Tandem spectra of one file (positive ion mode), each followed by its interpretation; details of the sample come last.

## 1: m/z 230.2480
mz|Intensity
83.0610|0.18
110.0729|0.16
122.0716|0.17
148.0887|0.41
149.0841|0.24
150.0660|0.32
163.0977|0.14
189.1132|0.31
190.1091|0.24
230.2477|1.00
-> Best ion formula, uncertain: C14H32NO+. This scan alone may not settle the call. Much of the strong signal is not assigned to this ion. RT 7.7 min.

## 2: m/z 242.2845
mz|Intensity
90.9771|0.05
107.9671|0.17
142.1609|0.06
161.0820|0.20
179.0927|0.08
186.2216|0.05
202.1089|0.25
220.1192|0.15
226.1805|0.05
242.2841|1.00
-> Best ion formula, uncertain: C16H36N+. RT 7.7 min.

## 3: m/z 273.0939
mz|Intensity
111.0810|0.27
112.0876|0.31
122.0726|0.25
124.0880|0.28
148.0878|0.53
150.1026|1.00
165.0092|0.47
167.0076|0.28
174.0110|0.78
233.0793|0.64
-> Small ions: 150.1026 C8H12N3+, 111.0810 C7H11O+. RT 7.7 min.

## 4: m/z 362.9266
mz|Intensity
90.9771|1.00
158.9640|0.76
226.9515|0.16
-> Probably not a sample metabolite as such: salt cluster ion, C5H5O10Na6+. (p = 0.94). RT 7.7 min.

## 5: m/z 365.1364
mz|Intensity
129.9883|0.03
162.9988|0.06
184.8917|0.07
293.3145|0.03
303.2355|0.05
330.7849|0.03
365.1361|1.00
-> Best ion formula, uncertain: C20H22NaO5+. This scan alone may not settle the call. RT 7.7 min.

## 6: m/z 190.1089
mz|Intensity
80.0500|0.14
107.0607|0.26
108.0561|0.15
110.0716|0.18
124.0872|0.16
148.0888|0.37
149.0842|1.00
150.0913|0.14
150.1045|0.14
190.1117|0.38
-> Ion formula C9H12N5+; adduct and structure open. This scan alone may not settle the call. RT 7.7 min.

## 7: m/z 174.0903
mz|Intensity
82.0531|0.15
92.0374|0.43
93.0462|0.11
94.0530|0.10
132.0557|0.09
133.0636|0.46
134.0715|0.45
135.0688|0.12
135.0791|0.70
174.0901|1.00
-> Small ions: 132.0557 C7H6N3+. RT 7.7 min.

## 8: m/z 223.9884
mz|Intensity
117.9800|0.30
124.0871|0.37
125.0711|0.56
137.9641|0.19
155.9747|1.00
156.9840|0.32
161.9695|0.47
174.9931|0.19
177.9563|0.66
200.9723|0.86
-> Likely inorganic or metal-containing ion. (p = 0.80). RT 7.8 min.

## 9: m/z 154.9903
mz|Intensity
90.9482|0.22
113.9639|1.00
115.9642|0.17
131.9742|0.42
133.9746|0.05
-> Likely inorganic or metal-containing ion. (p = 0.80). RT 7.8 min.

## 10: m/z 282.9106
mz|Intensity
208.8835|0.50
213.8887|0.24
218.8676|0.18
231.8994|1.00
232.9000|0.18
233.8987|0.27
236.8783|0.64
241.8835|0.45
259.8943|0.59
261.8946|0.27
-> Likely inorganic or metal-containing ion. (p = 0.80). RT 7.8 min.

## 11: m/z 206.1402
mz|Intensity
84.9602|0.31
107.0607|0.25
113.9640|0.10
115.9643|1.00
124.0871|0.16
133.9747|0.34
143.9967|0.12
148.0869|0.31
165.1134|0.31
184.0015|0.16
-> Ion formula C10H16N5+; adduct and structure open. This scan alone may not settle the call. Much of the strong signal is not assigned to this ion. RT 7.8 min.

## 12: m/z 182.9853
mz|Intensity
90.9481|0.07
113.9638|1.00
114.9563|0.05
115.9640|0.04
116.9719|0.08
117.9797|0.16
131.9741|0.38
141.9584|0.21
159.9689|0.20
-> Likely inorganic or metal-containing ion. (p = 0.80). RT 7.8 min.

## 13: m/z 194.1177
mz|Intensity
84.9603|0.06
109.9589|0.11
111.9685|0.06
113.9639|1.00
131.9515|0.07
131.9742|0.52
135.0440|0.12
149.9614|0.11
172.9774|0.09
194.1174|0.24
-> Best ion formula, uncertain: C11H16NO2+. Much of the strong signal is not assigned to this ion. RT 7.9 min.

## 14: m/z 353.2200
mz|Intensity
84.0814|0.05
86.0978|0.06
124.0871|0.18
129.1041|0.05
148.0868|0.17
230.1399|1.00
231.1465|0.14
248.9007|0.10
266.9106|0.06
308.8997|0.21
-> Probably not a sample metabolite as such: magnesium adduct ion, MgC13H35N3O4S+. (p = 0.71). RT 7.9 min.

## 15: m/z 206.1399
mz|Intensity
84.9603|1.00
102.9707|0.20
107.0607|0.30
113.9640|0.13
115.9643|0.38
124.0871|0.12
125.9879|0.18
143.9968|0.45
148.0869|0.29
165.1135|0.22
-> Ion formula C10H16N5+; adduct and structure open. This scan alone may not settle the call. Much of the strong signal is not assigned to this ion. RT 7.9 min.

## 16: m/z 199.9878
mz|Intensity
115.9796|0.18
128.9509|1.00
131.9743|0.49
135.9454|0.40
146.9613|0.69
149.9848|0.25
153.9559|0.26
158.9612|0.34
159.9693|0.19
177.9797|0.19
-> Likely inorganic or metal-containing ion. (p = 0.80). RT 7.9 min.

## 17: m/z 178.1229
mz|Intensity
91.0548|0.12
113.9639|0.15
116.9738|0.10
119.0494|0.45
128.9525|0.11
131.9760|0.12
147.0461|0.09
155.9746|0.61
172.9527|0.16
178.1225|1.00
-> Best ion formula, uncertain: C11H16NO+. RT 8.0 min.

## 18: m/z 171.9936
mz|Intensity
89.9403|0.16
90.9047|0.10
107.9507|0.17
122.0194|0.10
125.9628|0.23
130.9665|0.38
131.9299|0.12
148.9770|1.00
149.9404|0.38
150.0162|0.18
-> Likely inorganic or metal-containing ion. (p = 0.80). RT 8.0 min.

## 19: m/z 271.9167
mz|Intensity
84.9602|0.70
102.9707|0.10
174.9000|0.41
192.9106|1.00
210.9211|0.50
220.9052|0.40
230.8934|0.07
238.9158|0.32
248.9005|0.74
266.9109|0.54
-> Likely inorganic or metal-containing ion. (p = 0.80). RT 8.0 min.

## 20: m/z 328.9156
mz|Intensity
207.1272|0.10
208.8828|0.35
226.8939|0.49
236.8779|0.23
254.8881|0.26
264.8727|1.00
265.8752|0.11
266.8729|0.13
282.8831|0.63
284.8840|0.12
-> Likely inorganic or metal-containing ion. (p = 0.80). RT 8.0 min.

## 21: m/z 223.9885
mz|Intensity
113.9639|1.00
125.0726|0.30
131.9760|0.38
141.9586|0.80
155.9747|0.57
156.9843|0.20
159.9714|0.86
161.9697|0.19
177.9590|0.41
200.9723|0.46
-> Likely inorganic or metal-containing ion. (p = 0.80). RT 8.0 min.

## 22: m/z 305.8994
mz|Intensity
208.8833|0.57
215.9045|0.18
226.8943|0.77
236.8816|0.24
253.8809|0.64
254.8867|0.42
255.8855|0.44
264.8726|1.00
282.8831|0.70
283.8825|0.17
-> Likely inorganic or metal-containing ion. (p = 0.80). RT 8.0 min.

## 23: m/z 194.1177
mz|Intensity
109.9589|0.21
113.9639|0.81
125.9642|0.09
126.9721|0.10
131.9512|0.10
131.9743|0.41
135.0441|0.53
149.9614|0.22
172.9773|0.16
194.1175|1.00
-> Best ion formula, uncertain: C11H16NO2+. Much of the strong signal is not assigned to this ion. RT 8.0 min.

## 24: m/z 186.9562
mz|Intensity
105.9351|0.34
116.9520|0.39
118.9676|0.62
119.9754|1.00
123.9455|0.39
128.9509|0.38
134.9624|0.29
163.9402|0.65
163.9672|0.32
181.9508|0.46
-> Likely inorganic or metal-containing ion. (p = 0.80). RT 8.0 min.

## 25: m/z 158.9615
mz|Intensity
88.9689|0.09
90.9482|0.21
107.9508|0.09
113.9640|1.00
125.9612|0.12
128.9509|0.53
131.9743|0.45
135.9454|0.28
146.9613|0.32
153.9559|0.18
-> Likely inorganic or metal-containing ion. (p = 0.80). RT 8.0 min.

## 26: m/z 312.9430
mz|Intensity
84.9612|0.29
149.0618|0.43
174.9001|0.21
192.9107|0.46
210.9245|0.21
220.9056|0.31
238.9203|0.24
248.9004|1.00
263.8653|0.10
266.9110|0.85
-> Likely inorganic or metal-containing ion. (p = 0.80). RT 8.0 min.

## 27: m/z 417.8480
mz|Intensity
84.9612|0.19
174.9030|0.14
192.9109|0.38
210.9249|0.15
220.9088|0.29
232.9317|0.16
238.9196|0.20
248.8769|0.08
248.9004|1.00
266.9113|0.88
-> Likely inorganic or metal-containing ion. (p = 0.80). RT 8.0 min.

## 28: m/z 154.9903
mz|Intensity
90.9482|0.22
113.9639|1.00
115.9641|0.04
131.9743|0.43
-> Likely inorganic or metal-containing ion. (p = 0.80). RT 8.0 min.

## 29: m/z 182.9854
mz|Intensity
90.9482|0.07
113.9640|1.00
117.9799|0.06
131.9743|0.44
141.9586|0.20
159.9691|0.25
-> Likely inorganic or metal-containing ion. (p = 0.80). RT 8.0 min.

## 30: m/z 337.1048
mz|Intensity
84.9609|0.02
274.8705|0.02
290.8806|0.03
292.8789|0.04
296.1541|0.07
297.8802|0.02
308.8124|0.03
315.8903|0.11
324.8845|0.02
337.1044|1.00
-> Ion formula C18H18NaO5+; adduct and structure open. Another ion of the same compound would help confirm this. RT 8.0 min.

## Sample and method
Listed for the study as a whole: Homo sapiens, environmental samples
MS platform: Orbitrap (Q-Exactive)
Study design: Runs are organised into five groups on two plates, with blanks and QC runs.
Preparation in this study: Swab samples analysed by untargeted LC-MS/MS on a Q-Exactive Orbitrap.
Run details: material: swab
Repository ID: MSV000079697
